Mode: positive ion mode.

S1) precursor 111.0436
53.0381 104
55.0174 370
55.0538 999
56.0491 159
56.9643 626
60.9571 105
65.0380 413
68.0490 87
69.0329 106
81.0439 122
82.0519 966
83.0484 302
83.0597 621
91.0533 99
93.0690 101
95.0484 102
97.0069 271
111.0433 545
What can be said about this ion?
Likely formula C6H6O2 ([M+H]+, ion C6H7O2+). RT = 6.0 min

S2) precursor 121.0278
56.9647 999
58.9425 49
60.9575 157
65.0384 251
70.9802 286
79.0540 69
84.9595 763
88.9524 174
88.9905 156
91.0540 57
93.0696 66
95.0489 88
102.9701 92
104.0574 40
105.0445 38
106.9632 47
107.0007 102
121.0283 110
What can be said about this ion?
Likely calcium adduct ion: CaCH9N2O2+. Estimated probability 0.55. RT = 6.1 min

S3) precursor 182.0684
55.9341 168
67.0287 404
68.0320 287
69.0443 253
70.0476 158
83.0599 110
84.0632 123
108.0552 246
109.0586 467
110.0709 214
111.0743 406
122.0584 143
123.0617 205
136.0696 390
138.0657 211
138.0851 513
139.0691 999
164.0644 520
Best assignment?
Fragments with one fitting formula: 138.0657 C6H8N3O+, 110.0709 C5H8N3+, 108.0552 C5H6N3+, 83.0599 C4H7N2+, 69.0443 C3H5N2+, 67.0287 C3H3N2+. RT = 6.1 min

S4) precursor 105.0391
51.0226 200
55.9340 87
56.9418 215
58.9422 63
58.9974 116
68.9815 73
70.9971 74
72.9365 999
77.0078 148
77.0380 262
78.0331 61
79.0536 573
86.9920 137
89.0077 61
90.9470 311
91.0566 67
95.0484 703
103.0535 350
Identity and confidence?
Losses from the precursor: C2H4 to 77.0078, C2H6O to 58.9974. RT = 6.0 min

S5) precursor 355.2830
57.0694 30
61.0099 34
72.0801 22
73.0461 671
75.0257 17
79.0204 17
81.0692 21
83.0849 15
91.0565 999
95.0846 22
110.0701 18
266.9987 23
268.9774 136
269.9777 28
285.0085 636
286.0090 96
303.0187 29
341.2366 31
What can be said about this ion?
Likely siloxane background ion. Estimated probability 0.95. RT = 6.0 min

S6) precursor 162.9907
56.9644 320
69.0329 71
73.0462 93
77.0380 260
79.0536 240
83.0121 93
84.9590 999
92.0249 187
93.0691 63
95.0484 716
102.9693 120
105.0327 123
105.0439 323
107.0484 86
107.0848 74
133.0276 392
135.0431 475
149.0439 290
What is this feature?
Likely calcium adduct ion: CaC3H7O5+. Estimated probability 0.51. RT = 6.0 min

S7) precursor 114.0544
55.0174 148 C3H3O+ (loss of C2H5NO)
55.0539 97 C4H7+ (loss of CHNO2)
56.0490 94 C3H6N+ (loss of C2H2O2)
68.0489 902 C4H6N+ (loss of CH2O2)
69.0328 81 C4H5O+ (loss of CH3NO)
69.0693 198
70.0283 119 C3H4NO+ (loss of C2H4O)
70.0646 245 C4H8N+ (loss of CO2)
71.0316 210
72.0438 220 C3H6NO+ (loss of C2H2O)
79.0537 76
84.0800 142
86.0593 216 C4H8NO+ (loss of CO)
86.0707 346
96.0435 101 C5H6NO+ (loss of H2O)
96.0799 82
97.0106 207
114.0543 999 C5H8NO2+ (precursor)
Identity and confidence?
Likely formula C5H7NO2 ([M+H]+, ion C5H8NO2+). Estimated probability 0.87. RT = 6.0 min

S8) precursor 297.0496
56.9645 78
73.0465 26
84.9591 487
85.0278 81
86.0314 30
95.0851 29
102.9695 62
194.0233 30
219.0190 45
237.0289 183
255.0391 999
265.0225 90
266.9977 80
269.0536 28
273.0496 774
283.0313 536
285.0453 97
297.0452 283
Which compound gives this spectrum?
Losses from the precursor: C2H2O to 255.0391, C2H4O2 to 237.0289. Fragments with one fitting formula: 85.0278 C4H5O2+. RT = 6.1 min

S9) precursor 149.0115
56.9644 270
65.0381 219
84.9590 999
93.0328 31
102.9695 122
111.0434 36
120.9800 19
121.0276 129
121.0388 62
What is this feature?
Likely iron adduct ion: FeCH9N4O+. A better scan would help confirm this. Estimated probability 0.95. RT = 6.1 min

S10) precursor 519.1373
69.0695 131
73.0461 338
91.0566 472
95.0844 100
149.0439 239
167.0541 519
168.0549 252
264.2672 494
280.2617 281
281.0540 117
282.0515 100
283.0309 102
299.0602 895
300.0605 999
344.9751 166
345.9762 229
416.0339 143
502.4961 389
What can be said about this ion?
Fragments with one fitting formula: 149.0439 C5H9O5+, 95.0844 C7H11+, 69.0695 C5H9+. RT = 6.1 min

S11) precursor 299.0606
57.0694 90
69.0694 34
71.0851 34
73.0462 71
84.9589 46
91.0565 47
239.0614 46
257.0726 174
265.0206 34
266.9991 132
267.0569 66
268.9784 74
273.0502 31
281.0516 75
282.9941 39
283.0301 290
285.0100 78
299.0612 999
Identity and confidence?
Fragments with one fitting formula: 71.0851 C5H11+, 69.0694 C5H9+, 57.0694 C4H9+. RT = 6.1 min

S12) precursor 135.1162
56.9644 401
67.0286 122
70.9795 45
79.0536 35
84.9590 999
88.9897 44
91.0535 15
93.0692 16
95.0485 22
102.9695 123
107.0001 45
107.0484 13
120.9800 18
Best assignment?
Best ion formula, uncertain: C10H15+. This ion alone may not settle the call. Much of the strong signal is not assigned to this ion. RT = 6.1 min

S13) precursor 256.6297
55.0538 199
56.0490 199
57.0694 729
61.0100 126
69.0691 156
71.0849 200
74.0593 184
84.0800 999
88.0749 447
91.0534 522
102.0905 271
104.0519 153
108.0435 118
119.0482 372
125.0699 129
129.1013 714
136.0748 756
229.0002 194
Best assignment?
Fragments with one fitting formula: 56.0490 C3H6N+, 55.0538 C4H7+. RT = 6.1 min

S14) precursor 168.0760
55.9342 101
56.0491 141 C3H6N+
56.9643 197
59.9400 155
67.0537 102 C5H7+
69.0441 439 C3H5N2+ (loss of C4H5NO2)
80.0487 130 C5H6N+ (loss of C2H4N2O2)
84.9590 551
85.9624 107
94.0644 236 C6H8N+ (loss of CH2N2O2)
112.0860 241 C5H10N3+ (loss of C2O2)
114.0654 153 C4H8N3O+ (loss of C3H2O)
122.0592 193
122.0956 101
126.0543 157 C6H8NO2+ (loss of CH2N2)
140.0810 999 C6H10N3O+ (loss of CO)
150.0541 224
168.0770 315 C7H10N3O2+ (precursor)
What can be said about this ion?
Best ion formula, uncertain: C7H10N3O2+. Estimated probability 0.74. RT = 6.1 min

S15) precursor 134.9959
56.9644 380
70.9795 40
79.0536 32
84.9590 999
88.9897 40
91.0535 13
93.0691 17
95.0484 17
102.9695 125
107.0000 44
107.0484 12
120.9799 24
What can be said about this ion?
Likely calcium adduct ion: CaC2H7O4+. Estimated probability 0.78. RT = 6.0 min

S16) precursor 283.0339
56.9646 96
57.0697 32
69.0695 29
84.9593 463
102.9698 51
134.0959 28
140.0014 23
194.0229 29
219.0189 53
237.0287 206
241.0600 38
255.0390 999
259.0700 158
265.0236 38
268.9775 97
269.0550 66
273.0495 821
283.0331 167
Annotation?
Likely calcium adduct ion: CaC8H11N4O5+. Estimated probability 0.64. RT = 6.1 min

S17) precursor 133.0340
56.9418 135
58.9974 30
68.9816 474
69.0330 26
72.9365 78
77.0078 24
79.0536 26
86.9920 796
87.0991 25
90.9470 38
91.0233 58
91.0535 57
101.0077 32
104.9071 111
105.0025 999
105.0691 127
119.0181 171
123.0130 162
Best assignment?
Likely magnesium adduct ion: MgC3H9O4+. Estimated probability 0.97. RT = 6.1 min

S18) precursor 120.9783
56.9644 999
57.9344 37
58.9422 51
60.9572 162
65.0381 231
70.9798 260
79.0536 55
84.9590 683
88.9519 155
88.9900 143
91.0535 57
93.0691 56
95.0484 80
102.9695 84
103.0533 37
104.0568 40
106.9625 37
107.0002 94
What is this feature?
Losses from the precursor: CH4O to 88.9519, C2H4O2 to 60.9572. RT = 6.0 min

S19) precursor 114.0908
55.0175 163 C3H3O+ (loss of C3H9N)
55.0538 96 C4H7+ (loss of C2H5NO)
56.0490 93 C3H6N+ (loss of C3H6O)
58.0647 105 C3H8N+ (loss of C3H4O)
68.0489 999 C4H6N+ (loss of C2H6O)
69.0694 168 C5H9+ (loss of CH3NO)
70.0282 88 C3H4NO+ (loss of C3H8)
70.0645 220 C4H8N+ (loss of C2H4O)
71.0315 194
72.0438 197 C3H6NO+ (loss of C3H6)
79.0536 104 C6H7+ (loss of H2O + NH3)
84.0801 208 C5H10N+ (loss of CH2O)
86.0593 258 C4H8NO+ (loss of C2H4)
86.0706 306
96.0437 92
96.0801 112 C6H10N+ (loss of H2O)
97.0107 167
114.0905 977 C6H12NO+ (precursor)
What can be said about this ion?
Likely formula C6H11NO ([M+H]+, ion C6H12NO+). Estimated probability 0.72. RT = 6.1 min.
Ranked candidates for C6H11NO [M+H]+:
  33% Caprolactam, OC1=NCCCCC1
  5% 2-imino-4-methylpentanal, CC(C)CC(=N)C=O
  5% 2-iminohexanal, CCCCC(=N)C=O
  57% not listed

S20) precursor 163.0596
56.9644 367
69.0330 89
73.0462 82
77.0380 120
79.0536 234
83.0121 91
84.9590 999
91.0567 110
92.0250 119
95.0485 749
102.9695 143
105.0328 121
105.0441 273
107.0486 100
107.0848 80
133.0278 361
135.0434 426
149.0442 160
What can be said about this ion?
Best ion formula, uncertain: C6H11O5+. Much of the strong signal is not assigned to this ion. RT = 6.0 min

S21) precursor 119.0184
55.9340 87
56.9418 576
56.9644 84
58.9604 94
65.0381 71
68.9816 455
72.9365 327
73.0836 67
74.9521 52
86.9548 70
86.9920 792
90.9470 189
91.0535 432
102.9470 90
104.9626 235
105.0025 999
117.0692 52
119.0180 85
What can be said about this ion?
Likely magnesium adduct ion: MgC2H7O4+. Estimated probability 0.87. RT = 6.1 min

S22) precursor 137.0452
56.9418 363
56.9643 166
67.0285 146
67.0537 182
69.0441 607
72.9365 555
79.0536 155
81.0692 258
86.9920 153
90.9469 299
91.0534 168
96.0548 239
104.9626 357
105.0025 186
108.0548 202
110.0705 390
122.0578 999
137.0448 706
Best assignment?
Likely formula C5H4N4O ([M+H]+, ion C5H5N4O+). Much of the strong signal is not assigned to this ion. RT = 6.1 min

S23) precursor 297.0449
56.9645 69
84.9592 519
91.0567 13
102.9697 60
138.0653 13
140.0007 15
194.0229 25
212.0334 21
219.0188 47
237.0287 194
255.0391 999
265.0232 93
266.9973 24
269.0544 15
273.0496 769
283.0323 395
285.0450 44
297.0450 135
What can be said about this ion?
Likely calcium adduct ion: CaC12H17O4S+. Estimated probability 0.51. RT = 6.1 min

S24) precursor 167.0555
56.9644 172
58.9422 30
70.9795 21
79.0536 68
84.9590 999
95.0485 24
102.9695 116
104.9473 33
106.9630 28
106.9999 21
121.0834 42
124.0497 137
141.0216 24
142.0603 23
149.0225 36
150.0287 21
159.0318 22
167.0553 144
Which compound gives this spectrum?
Best ion formula, uncertain: C6H7N4O2+. This spectrum alone may not be enough to confirm it. Much of the strong signal is not assigned to this ion. RT = 6.1 min

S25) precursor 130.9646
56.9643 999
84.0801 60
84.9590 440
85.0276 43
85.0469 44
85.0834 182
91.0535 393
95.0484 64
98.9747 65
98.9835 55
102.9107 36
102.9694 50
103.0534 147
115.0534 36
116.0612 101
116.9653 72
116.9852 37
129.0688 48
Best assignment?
Likely calcium adduct ion: CaC2H3O4+. A better scan would help confirm this. Estimated probability 0.83. RT = 6.0 min

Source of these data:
Source: Homo sapiens
Mass spectrometer: Orbitrap Fusion Lumos
Run details: group: suite 3 material C; material: plasma (NIST RM 8231 suite); extract: cold ethanol protein precipitation; method: C18 HSS T3, positive mode
Data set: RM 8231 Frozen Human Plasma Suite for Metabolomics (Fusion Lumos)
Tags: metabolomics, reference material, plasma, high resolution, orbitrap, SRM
